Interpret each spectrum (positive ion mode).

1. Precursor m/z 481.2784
99.0419|0.069 139.0736|0.045 177.0898|0.051(C11H13O2+)
187.1109|0.061(C13H15O+) 323.1994|0.048 367.1864|0.085
367.2245|0.072(C24H31O3+) 381.2405|0.049(C25H33O3+) 385.2009|0.073(C23H29O5+ loss of C3H12O3)
399.2510|0.050(C25H35O4+ loss of CH6O4) 403.2508|0.122 404.2522|0.052
409.2348|0.170(C26H33O4+ loss of H8O4) 421.2572|0.220(C24H37O6+ loss of C2H4O2) 427.2468|0.318(C26H35O5+ loss of 3 H2O)
428.2511|0.071 435.2742|0.075(C25H39O6+ loss of CH2O2) 445.2637|0.157
463.2676|0.772(C26H39O7+ loss of H2O) 464.2669|0.185 479.2621|0.062
481.2798|1.000(C26H41O8+ (precursor))
Call: Likely formula C26H40O8 ([M+H]+, ion C26H41O8+). Confidence 0.78. Observed at 3.0 min.

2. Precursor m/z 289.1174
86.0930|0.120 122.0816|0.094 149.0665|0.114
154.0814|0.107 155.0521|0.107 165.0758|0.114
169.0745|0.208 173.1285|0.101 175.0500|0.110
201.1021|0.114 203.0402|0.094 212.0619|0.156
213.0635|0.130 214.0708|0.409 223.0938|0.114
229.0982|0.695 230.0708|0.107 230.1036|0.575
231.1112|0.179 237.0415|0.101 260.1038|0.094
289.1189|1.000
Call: Tentative composition C15H17N2O4+. A better scan would help confirm this. Observed at 2.5 min.

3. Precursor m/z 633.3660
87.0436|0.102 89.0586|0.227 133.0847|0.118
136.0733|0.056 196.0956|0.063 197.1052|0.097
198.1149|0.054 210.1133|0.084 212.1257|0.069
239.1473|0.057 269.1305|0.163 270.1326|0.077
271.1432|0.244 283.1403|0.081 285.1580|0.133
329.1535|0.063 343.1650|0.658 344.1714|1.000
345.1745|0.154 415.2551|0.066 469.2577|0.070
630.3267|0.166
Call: By mass alone: 89.0586 C4H9O2+, 87.0436 C4H7O2+. Often a marker: 89.0586 (polyethylene glycol unit); isomers are possible. Formula: undetermined. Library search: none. Observed at 2.7 min.

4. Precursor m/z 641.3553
84.0847|0.055 108.0804|0.052(C7H10N+) 126.0877|0.117
136.0749|0.094(C8H10NO+) 139.0371|0.041 150.0894|0.065
164.0710|0.049(C9H10NO2+) 164.1104|0.037 165.1058|0.037
168.1017|0.178(C9H14NO2+) 178.0851|0.100(C10H12NO2+) 196.0955|0.155(C10H14NO3+)
205.1260|0.046 215.0932|0.047 293.1894|0.041(C21H25O+)
303.1685|0.236(C17H23N2O3+) 321.1808|1.000(C17H25N2O4+) 322.1886|0.089(C20H24N3O+)
362.1056|0.040 375.1820|0.040 638.1938|0.041
638.2603|0.052
Call: Tentative composition C34H49N4O8+. Another ion of the same compound would help confirm this. Confidence 0.69. Observed at 2.8 min.

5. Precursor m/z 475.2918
81.0392|0.145 120.0787|0.084 130.0821|0.111
159.0311|0.088 172.0814|0.129 204.0801|0.093(C15H10N+)
211.0893|0.113 215.1260|0.095 219.0808|0.091(C16H11O+)
219.1495|0.118(C13H19N2O+) 229.1530|1.000(C11H21N2O3+) 236.0922|0.098(C12H14NO4+)
256.0667|0.088 289.0941|0.086 311.0984|0.088
342.1353|0.122 361.1975|0.147 455.1919|0.093
457.2309|0.086 472.2566|0.109 473.1742|0.118
473.2549|0.143
Call: Tentative composition C25H39N4O5+. Confidence 0.81. Observed at 2.7 min.

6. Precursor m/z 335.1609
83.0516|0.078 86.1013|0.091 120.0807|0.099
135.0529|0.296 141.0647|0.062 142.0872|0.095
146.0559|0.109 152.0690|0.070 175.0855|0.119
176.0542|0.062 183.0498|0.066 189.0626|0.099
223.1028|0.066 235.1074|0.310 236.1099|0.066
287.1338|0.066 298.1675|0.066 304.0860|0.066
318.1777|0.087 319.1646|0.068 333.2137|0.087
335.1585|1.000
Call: Tentative composition C17H23N2O5+. A better scan would help confirm this. Observed at 2.3 min.

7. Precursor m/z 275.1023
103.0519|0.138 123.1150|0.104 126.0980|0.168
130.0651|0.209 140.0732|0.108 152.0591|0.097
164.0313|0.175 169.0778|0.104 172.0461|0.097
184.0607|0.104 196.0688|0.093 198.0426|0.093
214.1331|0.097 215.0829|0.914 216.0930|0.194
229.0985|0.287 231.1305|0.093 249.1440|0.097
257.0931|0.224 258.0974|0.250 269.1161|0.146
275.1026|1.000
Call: Tentative composition C14H15N2O4+. A better scan would help confirm this. Observed at 2.4 min.

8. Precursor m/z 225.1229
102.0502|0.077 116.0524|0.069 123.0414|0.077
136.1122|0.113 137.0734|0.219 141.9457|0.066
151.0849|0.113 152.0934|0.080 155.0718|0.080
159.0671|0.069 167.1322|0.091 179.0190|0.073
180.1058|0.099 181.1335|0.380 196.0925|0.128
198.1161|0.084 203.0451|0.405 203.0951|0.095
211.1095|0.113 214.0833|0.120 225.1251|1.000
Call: Mass differences fit CO2 to 181.1335. By mass alone: 136.1122 C9H14N+. Formula: undetermined. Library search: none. Observed at 2.6 min.

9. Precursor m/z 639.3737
126.0922|0.098 152.0691|0.115 193.0948|0.100
211.1219|0.341(C14H15N2+) 224.1284|0.119(C12H18NO3+) 231.1145|0.122(C18H15+)
249.0681|0.100 257.1350|0.143(C8H21N2O7+) 277.2165|0.112(C18H29O2+)
283.1432|0.103(C17H19N2O2+) 285.1589|0.360(C17H21N2O2+) 299.1387|0.124(C17H19N2O3+)
301.1605|0.115(C13H23N3O5+•) 329.1488|0.150(C18H21N2O4+) 330.1552|0.138(C15H24NO7+)
343.1646|0.355(C19H23N2O4+) 344.1693|0.559(C16H26NO7+) 468.2512|0.778(C28H36O6+•)
469.2440|0.189(C25H33N4O5+) 593.3312|1.000(C33H45N4O6+ loss of C2H6O) 594.3365|0.199
639.3655|0.122(C35H51N4O7+ (precursor))
Call: Likely formula C35H50N4O7 ([M+H]+, ion C35H51N4O7+). Class: Tetrapyrroles and derivatives. A better scan would help confirm this. Confidence 0.87. Observed at 2.9 min.

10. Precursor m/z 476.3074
86.0936|0.110 89.0603|0.607(C4H9O2+ from *CCOCCO) 110.0704|0.117
116.0692|0.129 120.0792|0.135 133.0847|1.000(C6H13O3+ from *CCOCCOCCO)
134.0853|0.203 146.0641|0.117 177.1109|0.778(C8H17O4+ from *CCOCCOCCOCCO)
178.1212|0.122(C11H16NO+) 205.0821|0.115 211.1055|0.107
217.0850|0.105(C13H13O3+) 221.1420|0.107 235.0881|0.105
243.1018|0.159(C15H15O3+) 415.2480|0.103 435.1718|0.103
440.1329|0.133 459.2131|0.124 459.2777|0.643(C20H43O11+ loss of NH3)
461.2934|0.126
Call: Likely decaethylene glycol, OCCOCCOCCOCCOCCOCCOCCOCCOCCOCCO (C20H42O11, [M+NH4]+). Confidence 0.83. Observed at 2.5 min.
Structure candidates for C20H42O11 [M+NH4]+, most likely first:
  decaethylene glycol, OCCOCCOCCOCCOCCOCCOCCOCCOCCOCCO (0.83)
  something else (0.17)

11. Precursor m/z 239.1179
84.0741|0.050 89.0648|0.047 109.0520|0.041
115.0497|0.047 117.0695|0.081(C9H9+) 118.0631|0.049
125.1051|0.043 128.0484|0.106(C9H6N+) 143.0739|0.134
144.0795|1.000(C10H10N+ loss of C5H5NO) 144.1186|0.045 145.0841|0.154
162.0472|0.043 191.0477|0.046 192.1030|0.060
194.1176|0.043 201.7897|0.067 215.0984|0.045
224.0501|0.046 230.1351|0.043 231.1741|0.043
239.1196|0.432(C15H15N2O+ (precursor))
Call: Tentative composition C15H15N2O+. A better scan would help confirm this. Confidence 0.79. Observed at 2.4 min.

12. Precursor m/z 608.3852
86.0977|0.263 89.0587|0.598(C4H9O2+) 96.0774|0.217
130.0867|0.217 133.0865|0.711(C6H13O3+) 134.0875|0.206
163.0819|0.237 175.0945|0.366 177.1111|0.587(C8H17O4+)
191.0845|0.283(C15H11+) 202.0823|0.356 224.0688|0.278(C14H10NO2+)
291.0718|0.227(C11H15O9+) 295.1487|0.314(C23H19+) 340.1327|0.211
425.1274|0.232 549.8171|0.217 588.2368|0.237
591.3546|1.000(C26H55O14+ loss of NH3) 605.2257|0.232 606.1986|0.361
606.3097|0.237
Call: Tentative composition C26H58NO14+. Confidence 0.75. Observed at 2.6 min.

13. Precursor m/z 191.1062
91.0515|0.018 107.0486|0.031(C7H7O+ loss of C5H8O) 108.0517|0.009
115.0520|0.013 116.0636|0.005 117.0680|0.168
118.0768|0.033(C9H10+•) 119.0844|0.025(C9H11+ loss of C3H4O2) 120.0850|0.005
128.0320|0.011 129.0782|0.009 130.0766|0.017
143.0829|0.012 145.0634|0.008 145.1005|0.271(C11H13+ loss of CH2O2)
146.1046|0.020 155.0843|0.007 163.0750|0.240(C10H11O2+ loss of C2H4)
164.0810|0.018 191.1057|1.000(C12H15O2+ (precursor))
Call: Likely formula C12H14O2 ([M+H]+, ion C12H15O2+). Confidence 0.79. Observed at 2.9 min.

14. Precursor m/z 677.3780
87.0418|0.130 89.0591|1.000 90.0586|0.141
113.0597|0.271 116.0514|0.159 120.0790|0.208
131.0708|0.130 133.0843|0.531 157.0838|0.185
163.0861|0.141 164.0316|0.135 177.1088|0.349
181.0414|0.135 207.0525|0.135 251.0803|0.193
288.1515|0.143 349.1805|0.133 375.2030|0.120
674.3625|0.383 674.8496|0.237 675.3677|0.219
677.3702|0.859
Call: By mass alone: 131.0708 C6H11O3+, 113.0597 C6H9O2+, 89.0591 C4H9O2+. Often a marker: 89.0591 (polyethylene glycol unit); isomers are possible. Formula: undetermined. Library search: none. Observed at 2.8 min.

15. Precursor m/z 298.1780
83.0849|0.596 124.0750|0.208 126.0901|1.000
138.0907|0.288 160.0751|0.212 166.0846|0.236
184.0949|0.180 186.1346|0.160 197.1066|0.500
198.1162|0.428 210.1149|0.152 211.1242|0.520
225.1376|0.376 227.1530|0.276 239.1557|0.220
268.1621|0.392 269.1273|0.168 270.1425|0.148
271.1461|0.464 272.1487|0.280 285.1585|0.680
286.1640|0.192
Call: Tentative composition C19H24NO2+. A better scan would help confirm this. Much of the strong signal is not assigned to this ion. Observed at 2.9 min.

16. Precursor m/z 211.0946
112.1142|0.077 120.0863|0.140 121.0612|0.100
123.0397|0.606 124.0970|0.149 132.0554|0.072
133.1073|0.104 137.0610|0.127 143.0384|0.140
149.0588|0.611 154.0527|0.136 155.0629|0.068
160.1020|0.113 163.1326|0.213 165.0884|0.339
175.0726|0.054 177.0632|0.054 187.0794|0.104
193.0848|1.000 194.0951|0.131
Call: Tentative composition C9H16NaO4+. Another ion of the same compound would help confirm this. Observed at 2.5 min.

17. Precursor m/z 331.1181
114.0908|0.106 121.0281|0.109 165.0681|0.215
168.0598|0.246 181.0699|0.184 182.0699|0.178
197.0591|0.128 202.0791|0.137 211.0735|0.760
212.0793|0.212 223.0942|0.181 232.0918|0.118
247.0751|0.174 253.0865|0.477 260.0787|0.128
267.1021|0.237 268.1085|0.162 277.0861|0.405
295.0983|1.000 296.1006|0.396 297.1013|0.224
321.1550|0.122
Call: Likely formula C18H18O6 ([M+H]+, ion C18H19O6+). Observed at 2.7 min.

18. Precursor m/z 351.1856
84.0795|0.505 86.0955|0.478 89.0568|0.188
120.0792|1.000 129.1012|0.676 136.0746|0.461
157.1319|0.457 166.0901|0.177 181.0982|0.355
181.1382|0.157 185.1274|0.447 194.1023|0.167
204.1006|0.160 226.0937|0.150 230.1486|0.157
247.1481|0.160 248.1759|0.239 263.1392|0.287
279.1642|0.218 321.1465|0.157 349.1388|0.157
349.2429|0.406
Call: By mass alone: 86.0955 C5H12N+, 84.0795 C5H10N+. Often a marker: 86.0955 (leucine or isoleucine immonium), 84.0795 (lysine or pipecolate immonium); isomers are possible. Formula: undetermined. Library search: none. Observed at 2.6 min.

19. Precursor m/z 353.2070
82.0604|0.048 84.0803|0.064(C5H10N+) 118.0569|0.053
126.0893|0.077 127.0252|0.052 135.1001|0.060(C6H15O3+)
136.0755|0.669(C8H10NO+) 149.0588|0.055(C9H9O2+) 161.0574|0.053
163.1046|0.076 164.0709|1.000(C9H10NO2+) 165.0737|0.133
182.0802|0.735(C9H12NO3+) 183.0837|0.081 189.0118|0.053
208.1169|0.050(C8H18NO5+) 210.1635|0.048 219.0778|0.083
224.0688|0.053 226.1085|0.053 302.0706|0.064
332.1373|0.062
Call: Tentative composition C18H29N2O5+. Confidence 0.71. Observed at 2.9 min.

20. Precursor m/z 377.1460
75.0439|0.106(C3H7O2+) 113.0705|0.126(C5H9N2O+) 120.0804|0.136(C8H10N+)
121.0902|0.172 148.0749|0.119(C9H10NO+) 170.0680|0.093(C7H10N2O3+•)
171.0924|0.141 172.0843|0.452 185.0940|0.106(C11H11N3+•)
198.0641|0.154(C8H10N2O4+•) 199.0683|0.104 216.0767|0.129(C11H10N3O2+)
221.0839|0.096(C15H11NO+•) 229.0521|0.099 243.0858|0.742
286.1032|0.114(C11H16N3O6+ loss of C6H5N) 342.1576|0.119 358.1635|0.124
359.1303|0.096 375.1505|0.154 375.1990|0.194
377.1445|1.000(C17H21N4O6+ (precursor))
Call: Tentatively Riboflavin, Cc1cc2nc3c(=O)[nH]c(=O)nc-3n(CC(O)C(O)C(O)CO)c2cc1C (C17H20N4O6, [M+H]+). Class: Pteridines and derivatives. Confidence 0.58. Observed at 2.4 min.
Structure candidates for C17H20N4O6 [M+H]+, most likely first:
  Riboflavin, Cc1cc2nc3c(=O)[nH]c(=O)nc-3n(CC(O)C(O)C(O)CO)c2cc1C (0.58)
  Cc1ccc2c(nc3c(=O)[nH]c(=O)nc-3n2CC(O)C(O)C(O)CO)c1C (0.13)
  Cc1ccc2nc3c(=O)[nH]c(=O)nc-3n(CC(O)C(O)C(O)CO)c2c1C (0.04)
  something else (0.25)

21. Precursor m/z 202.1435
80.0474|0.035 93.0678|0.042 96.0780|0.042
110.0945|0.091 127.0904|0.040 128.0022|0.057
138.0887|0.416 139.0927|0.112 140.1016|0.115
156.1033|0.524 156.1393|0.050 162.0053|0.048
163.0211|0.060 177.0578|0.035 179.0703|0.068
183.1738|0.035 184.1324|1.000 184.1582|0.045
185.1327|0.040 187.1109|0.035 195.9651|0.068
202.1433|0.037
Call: Ion formula C10H20NO3+; adduct and structure open. A better scan would help confirm this. Observed at 2.7 min.

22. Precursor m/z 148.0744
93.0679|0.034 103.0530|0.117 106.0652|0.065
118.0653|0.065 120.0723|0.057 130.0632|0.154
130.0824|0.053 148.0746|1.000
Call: Tentative composition C9H10NO+. A better scan would help confirm this. Observed at 2.6 min.

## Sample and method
Source: Homo sapiens
Mass spectrometer: maXis
Sample: clinical group: healthy; material: feces; method: reverse phase C18, ESI positive, maXis II; extract: methanol-water (1:1)
Dataset: twin study
Repository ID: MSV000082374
